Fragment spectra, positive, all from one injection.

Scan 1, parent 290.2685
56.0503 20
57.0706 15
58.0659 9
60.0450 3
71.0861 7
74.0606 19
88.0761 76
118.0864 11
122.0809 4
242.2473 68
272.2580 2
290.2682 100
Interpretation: [M+H]+ of C16H35NO3; a weak lead is N,N-bis(2-hydroxyethyl)dodecan-1-amine oxide, CCCCCCCCCCCC[N+]([O-])(CCO)CCO or something close to it. Collision energy 27.5.
Peak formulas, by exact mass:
  290.2682 C16H36NO3+ (precursor)
  242.2473 C15H32NO+ (CH4O2 lost)
  122.0809 C4H12NO3+
  118.0864 C5H12NO2+
  88.0761 C4H10NO+
  74.0606 C3H8NO+
  71.0861 C5H11+
  60.0450 C2H6NO+
  58.0659 C3H8N+
  57.0706 C4H9+
  56.0503 C3H6N+
Structure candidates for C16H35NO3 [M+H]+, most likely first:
  N,N-bis(2-hydroxyethyl)dodecan-1-amine oxide, CCCCCCCCCCCC[N+]([O-])(CCO)CCO 52%
  none of these 48%

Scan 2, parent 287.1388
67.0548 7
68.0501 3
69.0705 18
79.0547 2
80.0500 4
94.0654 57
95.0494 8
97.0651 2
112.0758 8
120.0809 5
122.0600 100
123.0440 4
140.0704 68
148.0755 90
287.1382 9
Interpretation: Ion C16H19N2O3+, likely [M+H]+ of C16H18N2O3; structure open. Collision energy 27.5.
Peak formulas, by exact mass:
  287.1382 C16H19N2O3+ (precursor)
  148.0755 C9H10NO+
  140.0704 C7H10NO2+
  123.0440 C7H7O2+
  122.0600 C7H8NO+
  120.0809 C8H10N+
  112.0758 C6H10NO+
  95.0494 C6H7O+
  94.0654 C6H8N+
  80.0500 C5H6N+
  69.0705 C5H9+
  67.0548 C5H7+

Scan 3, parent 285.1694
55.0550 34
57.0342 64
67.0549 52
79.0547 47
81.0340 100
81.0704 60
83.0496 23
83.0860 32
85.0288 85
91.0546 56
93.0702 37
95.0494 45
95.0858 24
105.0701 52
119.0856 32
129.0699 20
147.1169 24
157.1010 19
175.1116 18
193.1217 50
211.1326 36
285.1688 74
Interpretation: Ion C15H25O5+, likely [M+H]+ of C15H24O5; structure open. Collision energy 27.5.
Peak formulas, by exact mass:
  285.1688 C15H25O5+ (precursor)
  211.1326 C12H19O3+ (C3H6O2 lost)
  193.1217 C12H17O2+ (C3H8O3 lost)
  175.1116 C12H15O+
  157.1010 C12H13+
  147.1169 C11H15+
  129.0699 C10H9+
  119.0856 C9H11+
  105.0701 C8H9+
  95.0858 C7H11+
  95.0494 C6H7O+
  93.0702 C7H9+
  91.0546 C7H7+
  85.0288 C4H5O2+
  83.0860 C6H11+
  83.0496 C5H7O+
  81.0704 C6H9+
  81.0340 C5H5O+
  79.0547 C6H7+
  67.0549 C5H7+
  57.0342 C3H5O+
  55.0550 C4H7+
Structure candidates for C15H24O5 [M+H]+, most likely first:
  O=C(CCCCCCCc1ccco1)OCC(O)CO (in silico) 11%
  CCC=CCC1C(=O)CCC1CC(=O)OCC(O)CO 10%
  none of these 79%

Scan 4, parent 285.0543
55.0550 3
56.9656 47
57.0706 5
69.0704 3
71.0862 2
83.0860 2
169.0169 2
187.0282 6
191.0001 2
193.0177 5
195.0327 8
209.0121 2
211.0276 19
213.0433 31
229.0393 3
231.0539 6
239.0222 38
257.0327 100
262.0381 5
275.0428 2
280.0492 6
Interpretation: Likely calcium adduct ion: CaC13H13N2O3+. Collision energy 27.5.

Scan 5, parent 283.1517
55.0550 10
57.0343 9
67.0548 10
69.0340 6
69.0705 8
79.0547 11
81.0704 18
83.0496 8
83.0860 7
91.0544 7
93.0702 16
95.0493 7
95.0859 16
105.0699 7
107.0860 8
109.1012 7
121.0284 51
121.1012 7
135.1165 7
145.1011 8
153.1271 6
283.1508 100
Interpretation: Ranked ion formulas (unconfirmed): C13H24NaO5+ (score 0.09, explains 86%). Small ions: 153.1271 C10H17O+, 145.1011 C11H13+, 135.1165 C10H15+, 121.1012 C9H13+, 109.1012 C8H13+, 107.0860 C8H11+, 105.0699 C8H9+, 95.0859 C7H11+, 93.0702 C7H9+, 91.0544 C7H7+, 83.0860 C6H11+, 83.0496 C5H7O+, 81.0704 C6H9+, 79.0547 C6H7+, 69.0340 C4H5O+, 67.0548 C5H7+. Collision energy 27.5.

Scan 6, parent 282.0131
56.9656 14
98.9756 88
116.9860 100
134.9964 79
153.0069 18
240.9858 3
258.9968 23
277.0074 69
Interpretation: Likely calcium adduct ion: CaC6H12NO9+. Collision energy 27.5.

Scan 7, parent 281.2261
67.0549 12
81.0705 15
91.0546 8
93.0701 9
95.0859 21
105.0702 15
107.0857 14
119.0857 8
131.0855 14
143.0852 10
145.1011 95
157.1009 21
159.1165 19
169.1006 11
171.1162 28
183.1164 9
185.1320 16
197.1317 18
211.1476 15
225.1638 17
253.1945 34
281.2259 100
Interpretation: Tentative composition C21H29+. Collision energy 27.5.
Peak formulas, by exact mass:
  281.2259 C21H29+ (precursor)
  253.1945 C19H25+ (C2H4 lost)
  225.1638 C17H21+ (C4H8 lost)
  211.1476 C16H19+ (C5H10 lost)
  197.1317 C15H17+ (C6H12 lost)
  185.1320 C14H17+ (C7H12 lost)
  183.1164 C14H15+ (C7H14 lost)
  171.1162 C13H15+
  169.1006 C13H13+
  159.1165 C12H15+
  157.1009 C12H13+
  145.1011 C11H13+
  143.0852 C11H11+
  131.0855 C10H11+
  119.0857 C9H11+
  107.0857 C8H11+
  105.0702 C8H9+
  95.0859 C7H11+
  93.0701 C7H9+
  91.0546 C7H7+
  81.0705 C6H9+
  67.0549 C5H7+

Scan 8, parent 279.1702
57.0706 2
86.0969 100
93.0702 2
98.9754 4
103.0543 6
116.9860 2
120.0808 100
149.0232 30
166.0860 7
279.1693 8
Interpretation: [M+H]+ of C15H22N2O3; a weak lead is H-Ile-Phe, CCC(C)C(N)C(=O)NC(Cc1ccccc1)C(=O)O or something close to it. Class: Carboxylic acids and derivatives. Collision energy 27.5.
Peak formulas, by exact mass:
  279.1693 C15H23N2O3+ (precursor)
  166.0860 C9H12NO2+
  149.0232 C8H5O3+
  120.0808 C8H10N+
  103.0543 C8H7+
  86.0969 C5H12N+
Structure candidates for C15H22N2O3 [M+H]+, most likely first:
  H-Leu-Phe-OH, CC(C)CC(N)C(=O)NC(Cc1ccccc1)C(=O)O 12%
  H-Phe-Leu-OH, CC(C)CC(NC(=O)C(N)Cc1ccccc1)C(=O)O 6%
  H-Ile-Phe, CCC(C)C(N)C(=O)NC(Cc1ccccc1)C(=O)O 5%
  Phenylalanylisoleucine, CCC(C)C(NC(=O)C(N)Cc1ccccc1)C(=O)O 3%
  none of these 74%

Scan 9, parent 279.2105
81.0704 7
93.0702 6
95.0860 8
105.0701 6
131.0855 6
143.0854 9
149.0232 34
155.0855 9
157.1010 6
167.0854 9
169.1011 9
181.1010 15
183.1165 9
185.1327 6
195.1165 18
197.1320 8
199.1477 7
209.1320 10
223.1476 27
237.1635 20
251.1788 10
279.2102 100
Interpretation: Tentative composition C21H27+. Collision energy 27.5.
Peak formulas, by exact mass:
  279.2102 C21H27+ (precursor)
  251.1788 C19H23+ (C2H4 lost)
  237.1635 C18H21+ (C3H6 lost)
  223.1476 C17H19+ (C4H8 lost)
  209.1320 C16H17+ (C5H10 lost)
  199.1477 C15H19+ (C6H8 lost)
  197.1320 C15H17+ (C6H10 lost)
  195.1165 C15H15+ (C6H12 lost)
  185.1327 C14H17+ (C7H10 lost)
  183.1165 C14H15+ (C7H12 lost)
  181.1010 C14H13+ (C7H14 lost)
  169.1011 C13H13+
  167.0854 C13H11+
  157.1010 C12H13+
  155.0855 C12H11+
  143.0854 C11H11+
  131.0855 C10H11+
  105.0701 C8H9+
  95.0860 C7H11+
  93.0702 C7H9+
  81.0704 C6H9+

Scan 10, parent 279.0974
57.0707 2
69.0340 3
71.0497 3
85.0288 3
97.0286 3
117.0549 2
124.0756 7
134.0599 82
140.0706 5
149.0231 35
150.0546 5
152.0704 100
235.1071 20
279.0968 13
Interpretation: Tentative composition C13H15N2O5+. Collision energy 27.5.
Peak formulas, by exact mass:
  279.0968 C13H15N2O5+ (precursor)
  235.1071 C12H15N2O3+ (CO2 lost)
  152.0704 C8H10NO2+
  150.0546 C8H8NO2+
  149.0231 C8H5O3+
  140.0706 C7H10NO2+
  134.0599 C8H8NO+
  124.0756 C7H10NO+

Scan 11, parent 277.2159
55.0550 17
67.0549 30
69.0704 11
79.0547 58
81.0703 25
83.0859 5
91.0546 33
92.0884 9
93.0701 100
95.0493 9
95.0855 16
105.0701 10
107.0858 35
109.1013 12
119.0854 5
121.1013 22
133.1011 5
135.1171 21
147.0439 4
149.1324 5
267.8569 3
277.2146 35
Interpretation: Probably FA 18:3;O, C18H30O3, as [M+H-H2O]+. Collision energy 27.5.
Peak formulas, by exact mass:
  277.2146 C18H29O2+ (precursor)
  149.1324 C11H17+
  135.1171 C10H15+
  133.1011 C10H13+
  121.1013 C9H13+
  119.0854 C9H11+
  109.1013 C8H13+
  107.0858 C8H11+
  105.0701 C8H9+
  95.0855 C7H11+
  95.0493 C6H7O+
  93.0701 C7H9+
  91.0546 C7H7+
  83.0859 C6H11+
  81.0703 C6H9+
  79.0547 C6H7+
  69.0704 C5H9+
  67.0549 C5H7+
  55.0550 C4H7+

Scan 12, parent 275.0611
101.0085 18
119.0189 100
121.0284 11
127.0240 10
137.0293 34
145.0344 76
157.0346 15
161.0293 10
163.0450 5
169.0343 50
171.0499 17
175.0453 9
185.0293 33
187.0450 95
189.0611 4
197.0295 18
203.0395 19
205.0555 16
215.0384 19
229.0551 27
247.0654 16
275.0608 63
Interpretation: Losses from the precursor: CO to 247.0654, CH2O2 to 229.0551. Collision energy 27.5.

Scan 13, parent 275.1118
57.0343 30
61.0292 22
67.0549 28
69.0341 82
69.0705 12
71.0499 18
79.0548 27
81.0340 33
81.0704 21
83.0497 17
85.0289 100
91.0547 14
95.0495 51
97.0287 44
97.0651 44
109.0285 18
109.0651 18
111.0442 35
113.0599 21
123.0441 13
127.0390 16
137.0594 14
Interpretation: Tentative composition C12H19O7+. Collision energy 27.5.
Peak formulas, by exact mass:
  137.0594 C8H9O2+
  127.0390 C6H7O3+
  123.0441 C7H7O2+
  113.0599 C6H9O2+
  111.0442 C6H7O2+
  109.0651 C7H9O+
  109.0285 C6H5O2+
  97.0651 C6H9O+
  97.0287 C5H5O2+
  95.0495 C6H7O+
  91.0547 C7H7+
  85.0289 C4H5O2+
  83.0497 C5H7O+
  81.0704 C6H9+
  81.0340 C5H5O+
  79.0548 C6H7+
  71.0499 C4H7O+
  69.0705 C5H9+
  69.0341 C4H5O+
  67.0549 C5H7+
  61.0292 C2H5O2+
  57.0343 C3H5O+

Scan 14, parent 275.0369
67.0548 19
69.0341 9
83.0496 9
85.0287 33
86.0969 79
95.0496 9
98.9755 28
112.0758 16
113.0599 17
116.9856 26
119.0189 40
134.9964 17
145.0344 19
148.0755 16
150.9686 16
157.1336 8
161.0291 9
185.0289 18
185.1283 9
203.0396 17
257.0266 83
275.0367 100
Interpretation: Losses from the precursor: H2O to 257.0266. Small ions: 95.0496 C6H7O+, 85.0287 C4H5O2+, 69.0341 C4H5O+, 67.0548 C5H7+. Collision energy 27.5.

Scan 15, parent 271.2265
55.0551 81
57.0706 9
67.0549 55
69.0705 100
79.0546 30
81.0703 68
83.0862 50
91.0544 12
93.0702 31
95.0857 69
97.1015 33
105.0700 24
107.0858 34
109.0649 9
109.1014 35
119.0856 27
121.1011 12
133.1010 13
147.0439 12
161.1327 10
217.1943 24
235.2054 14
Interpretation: The ion is C16H31O3+. Class: Fatty Acyls. Collision energy 27.5.
Peak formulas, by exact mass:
  235.2054 C16H27O+ (2 H2O lost)
  217.1943 C16H25+ (3 H2O lost)
  133.1010 C10H13+
  121.1011 C9H13+
  119.0856 C9H11+
  109.1014 C8H13+
  109.0649 C7H9O+
  107.0858 C8H11+
  105.0700 C8H9+
  97.1015 C7H13+
  95.0857 C7H11+
  93.0702 C7H9+
  91.0544 C7H7+
  83.0862 C6H11+
  81.0703 C6H9+
  79.0546 C6H7+
  69.0705 C5H9+
  67.0549 C5H7+
  57.0706 C4H9+
  55.0551 C4H7+

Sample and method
Organism listed for the study: Crataegus pinnatifida
Acquired on: Q Exactive
Project: Reference metabolome of Crataegus pinnatifida, several tissues, redundant spectra removed
